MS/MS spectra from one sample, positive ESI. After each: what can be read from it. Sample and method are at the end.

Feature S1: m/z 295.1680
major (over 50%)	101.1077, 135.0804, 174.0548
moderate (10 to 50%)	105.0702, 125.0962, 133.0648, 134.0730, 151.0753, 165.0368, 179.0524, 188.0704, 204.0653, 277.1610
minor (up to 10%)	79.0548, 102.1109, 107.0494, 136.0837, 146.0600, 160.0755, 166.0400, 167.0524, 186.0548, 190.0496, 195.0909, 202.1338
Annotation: Fragments with one fitting formula: 135.0804 C9H11O+, 125.0962 C8H13O+, 107.0494 C7H7O+, 105.0702 C8H9+, 101.1077 C5H13N2+. No confident formula. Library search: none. tR 225 s.

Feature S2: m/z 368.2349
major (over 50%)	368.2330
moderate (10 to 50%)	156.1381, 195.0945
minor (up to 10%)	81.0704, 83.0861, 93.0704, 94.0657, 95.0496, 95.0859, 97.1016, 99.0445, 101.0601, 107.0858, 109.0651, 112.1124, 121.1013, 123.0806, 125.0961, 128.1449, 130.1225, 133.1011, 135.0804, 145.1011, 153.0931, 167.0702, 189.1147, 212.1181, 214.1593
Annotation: Fragments with one fitting formula: 156.1381 C9H18NO+, 145.1011 C11H13+, 135.0804 C9H11O+, 133.1011 C10H13+, 130.1225 C7H16NO+, 125.0961 C8H13O+, 123.0806 C8H11O+, 121.1013 C9H13+, 112.1124 C7H14N+, 109.0651 C7H9O+, 107.0858 C8H11+, 101.0601 C5H9O2+, 99.0445 C5H7O2+, 97.1016 C7H13+, 95.0859 C7H11+, 95.0496 C6H7O+, 94.0657 C6H8N+, 93.0704 C7H9+, 83.0861 C6H11+, 81.0704 C6H9+. No confident formula. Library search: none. tR 227 s.

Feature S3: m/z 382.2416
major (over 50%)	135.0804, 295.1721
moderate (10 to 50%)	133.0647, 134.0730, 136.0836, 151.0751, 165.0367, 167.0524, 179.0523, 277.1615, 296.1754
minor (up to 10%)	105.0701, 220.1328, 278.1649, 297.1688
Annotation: Fragments with one fitting formula: 135.0804 C9H11O+, 105.0701 C8H9+. Ranked ion formulas (unconfirmed): C21H36NO3S+ 0.50. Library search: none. tR 227 s.

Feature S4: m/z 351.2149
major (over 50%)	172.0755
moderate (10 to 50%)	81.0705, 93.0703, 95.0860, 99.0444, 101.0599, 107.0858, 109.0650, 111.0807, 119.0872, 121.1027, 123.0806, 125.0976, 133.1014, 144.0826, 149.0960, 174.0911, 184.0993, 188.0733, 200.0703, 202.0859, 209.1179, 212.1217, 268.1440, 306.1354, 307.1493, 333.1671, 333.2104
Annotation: Fragments with one fitting formula: 149.0960 C10H13O+, 133.1014 C10H13+, 123.0806 C8H11O+, 111.0807 C7H11O+, 109.0650 C7H9O+, 107.0858 C8H11+, 101.0599 C5H9O2+, 99.0444 C5H7O2+, 95.0860 C7H11+, 93.0703 C7H9+, 81.0705 C6H9+. No confident formula. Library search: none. tR 227 s.

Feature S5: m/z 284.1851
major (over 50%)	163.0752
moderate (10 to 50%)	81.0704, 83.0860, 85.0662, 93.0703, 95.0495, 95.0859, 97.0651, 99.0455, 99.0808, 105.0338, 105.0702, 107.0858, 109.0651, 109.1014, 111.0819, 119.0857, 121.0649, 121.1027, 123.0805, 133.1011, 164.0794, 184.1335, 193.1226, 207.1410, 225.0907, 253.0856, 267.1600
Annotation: Tentative composition C15H26NO4+. Estimated probability 0.84. tR 228 s.
Candidates for C15H22O4 [M+NH4]+, with the chance of each: 4,8-Dihydroxyeudesm-7(11)-en-12,8-olide, CC1=C2CC3C(C)(O)CCCC3(C)CC2(O)OC1=O 0.14; other 0.86
Assigned peaks: m/z 81.0704 C6H9+; m/z 83.0860 C6H11+; m/z 93.0703 C7H9+; m/z 95.0495 C6H7O+; m/z 95.0859 C7H11+; m/z 97.0651 C6H9O+; m/z 99.0808 C6H11O+; m/z 105.0338 C7H5O+; m/z 105.0702 C8H9+; m/z 107.0858 C8H11+; m/z 109.0651 C7H9O+; m/z 109.1014 C8H13+; m/z 119.0857 C9H11+; m/z 121.0649 C8H9O+; m/z 123.0805 C8H11O+; m/z 133.1011 C10H13+; m/z 184.1335 C10H18NO2+; m/z 193.1226 C12H17O2+; m/z 267.1600 C15H23O4+

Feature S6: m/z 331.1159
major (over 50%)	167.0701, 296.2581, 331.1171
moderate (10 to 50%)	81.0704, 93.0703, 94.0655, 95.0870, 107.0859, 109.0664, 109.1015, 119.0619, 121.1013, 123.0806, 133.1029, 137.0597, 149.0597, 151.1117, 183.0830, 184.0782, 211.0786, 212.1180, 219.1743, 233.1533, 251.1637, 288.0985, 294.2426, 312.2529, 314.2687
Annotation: Tentative composition C18H19O6+. This scan alone may not settle the call. tR 230 s.

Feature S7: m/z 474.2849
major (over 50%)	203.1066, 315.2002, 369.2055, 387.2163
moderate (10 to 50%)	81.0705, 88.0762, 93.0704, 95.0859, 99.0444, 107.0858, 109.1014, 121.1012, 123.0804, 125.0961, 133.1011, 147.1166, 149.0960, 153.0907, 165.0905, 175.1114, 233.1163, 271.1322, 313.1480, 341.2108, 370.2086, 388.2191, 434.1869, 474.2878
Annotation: Tentative composition C27H40NO6+. Estimated probability 0.83. tR 231 s.
Assigned peaks: m/z 81.0705 C6H9+; m/z 88.0762 C4H10NO+; m/z 93.0704 C7H9+; m/z 95.0859 C7H11+; m/z 99.0444 C5H7O2+; m/z 107.0858 C8H11+; m/z 109.1014 C8H13+; m/z 121.1012 C9H13+; m/z 123.0804 C8H11O+; m/z 125.0961 C8H13O+; m/z 133.1011 C10H13+; m/z 147.1166 C11H15+; m/z 149.0960 C10H13O+; m/z 153.0907 C9H13O2+; m/z 165.0905 C10H13O2+; m/z 175.1114 C12H15O+; m/z 203.1066 C13H15O2+; m/z 233.1163 C14H17O3+; m/z 271.1322 C17H19O3+; m/z 341.2108 C22H29O3+; m/z 369.2055 C23H29O4+; m/z 387.2163 C23H31O5+; m/z 474.2878 C27H40NO6+ (precursor)

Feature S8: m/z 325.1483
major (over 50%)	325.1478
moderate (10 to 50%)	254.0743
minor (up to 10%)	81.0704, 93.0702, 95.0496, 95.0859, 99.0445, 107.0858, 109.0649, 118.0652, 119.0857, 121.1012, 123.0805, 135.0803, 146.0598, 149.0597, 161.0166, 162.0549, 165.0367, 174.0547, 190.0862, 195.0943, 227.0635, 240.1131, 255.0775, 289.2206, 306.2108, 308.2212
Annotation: Fragments with one fitting formula: 135.0803 C9H11O+, 123.0805 C8H11O+, 121.1012 C9H13+, 119.0857 C9H11+, 118.0652 C8H8N+, 109.0649 C7H9O+, 107.0858 C8H11+, 99.0445 C5H7O2+, 95.0859 C7H11+, 95.0496 C6H7O+, 93.0702 C7H9+, 81.0704 C6H9+. No confident formula. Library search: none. tR 231 s.

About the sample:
Study organism: Bike
Acquired on: Q Exactive
Preparation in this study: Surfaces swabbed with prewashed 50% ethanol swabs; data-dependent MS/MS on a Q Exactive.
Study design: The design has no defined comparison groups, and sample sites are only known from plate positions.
Setting: bike and helmet surfaces
Material: swab of bike, helmet or lock surface
Extract: 50% ethanol swab
Project: Wide MS Course Human Habitat Group 1
Repository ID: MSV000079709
